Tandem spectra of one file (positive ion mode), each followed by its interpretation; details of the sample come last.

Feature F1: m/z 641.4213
175.0155, 5 / 204.8894, 7 / 204.9645, 19 / 204.9738, 41 / 205.0608, 7 / 210.9527, 7 / 211.2128, 6 / 215.1425, 7 C15H19O+ / 248.9262, 6 / 254.2037, 7 / 284.0656, 25 / 321.1842, 7 C22H25O2+ / 328.9984, 8 / 355.2418, 9 C27H31+ / 373.3172, 9 / 377.2471, 18 C26H33O2+ / 389.4619, 15 / 391.2823, 32 / 392.2534, 5 / 411.2671, 13 C30H35O+ / 428.2226, 8 / 429.2788, 11 C30H37O2+ / 450.2066, 6 / 471.2903, 9 C32H39O3+ / 472.4751, 13 / 485.4346, 7 / 497.7902, 7 / 563.3876, 23 C40H51O2+ (C2H6O3 lost) / 579.6080, 7 / 581.3972, 100 C40H53O3+ (C2H4O2 lost)
Interpretation: Ion formula C42H57O5+; adduct and structure open. Likely class: Prenol lipids. A better scan would help confirm this. Confidence 0.94. Elutes at 22.8 min.
Ranked candidates for C42H58O6 [M+H-H2O]+: Fucoxanthin, CC(=O)OC1CC(C)(C)C(=C=CC(C)=CC=CC(C)=CC=CC=C(C)C=CC=C(C)C(=O)CC23OC2(C)CC(O)CC3(C)C)C(C)(O)C1, p=0.23 | something else, p=0.77

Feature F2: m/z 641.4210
179.8590, 4 / 204.8874, 6 / 204.9561, 6 / 204.9733, 31 / 204.9846, 6 / 205.0576, 5 / 215.1425, 6 C15H19O+ / 284.0657, 19 / 296.7719, 5 / 302.3744, 6 / 321.1848, 8 C22H25O2+ / 373.2523, 8 C27H33O+ / 373.3035, 5 / 377.2461, 18 / 383.2739, 6 C29H35+ / 384.0974, 4 / 389.4656, 8 / 391.2827, 22 / 411.2654, 14 / 429.2749, 10 / 433.2719, 6 / 471.1674, 6 / 471.2879, 13 C32H39O3+ / 472.4584, 8 / 506.2145, 5 / 507.3272, 6 C36H43O2+ / 524.2736, 6 / 525.3365, 6 C36H45O3+ / 532.8484, 5 / 545.3740, 6 / 563.3871, 23 C40H51O2+ (C2H6O3 lost) / 581.3973, 100 C40H53O3+ (C2H4O2 lost) / 588.9320, 4 / 600.7170, 5 / 617.0761, 6
Interpretation: Ion formula C42H57O5+; adduct and structure open. Likely class: Prenol lipids. A better scan would help confirm this. Confidence 0.94. Elutes at 22.8 min.
Ranked candidates for C42H58O6 [M+H-H2O]+: Fucoxanthin, CC(=O)OC1CC(C)(C)C(=C=CC(C)=CC=CC(C)=CC=CC=C(C)C=CC=C(C)C(=O)CC23OC2(C)CC(O)CC3(C)C)C(C)(O)C1, p=0.23 | something else, p=0.77

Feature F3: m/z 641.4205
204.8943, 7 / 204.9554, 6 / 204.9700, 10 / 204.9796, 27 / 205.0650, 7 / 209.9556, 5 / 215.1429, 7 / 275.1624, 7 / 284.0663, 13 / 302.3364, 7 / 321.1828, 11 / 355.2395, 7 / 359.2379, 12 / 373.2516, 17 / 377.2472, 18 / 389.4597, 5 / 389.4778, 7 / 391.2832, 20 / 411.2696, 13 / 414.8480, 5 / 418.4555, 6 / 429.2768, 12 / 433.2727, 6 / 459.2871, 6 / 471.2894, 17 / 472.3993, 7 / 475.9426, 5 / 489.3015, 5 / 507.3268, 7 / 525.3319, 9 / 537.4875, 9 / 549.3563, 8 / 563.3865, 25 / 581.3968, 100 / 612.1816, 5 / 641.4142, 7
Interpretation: Ion formula C42H57O5+; adduct and structure open. A better scan would help confirm this. Elutes at 22.9 min.

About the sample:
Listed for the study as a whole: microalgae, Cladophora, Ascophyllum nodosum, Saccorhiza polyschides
MS platform: LTQ Orbitrap
Extract: ethyl acetate
Strain: CCAP 927-14
Material: microalgal culture extract
Dataset: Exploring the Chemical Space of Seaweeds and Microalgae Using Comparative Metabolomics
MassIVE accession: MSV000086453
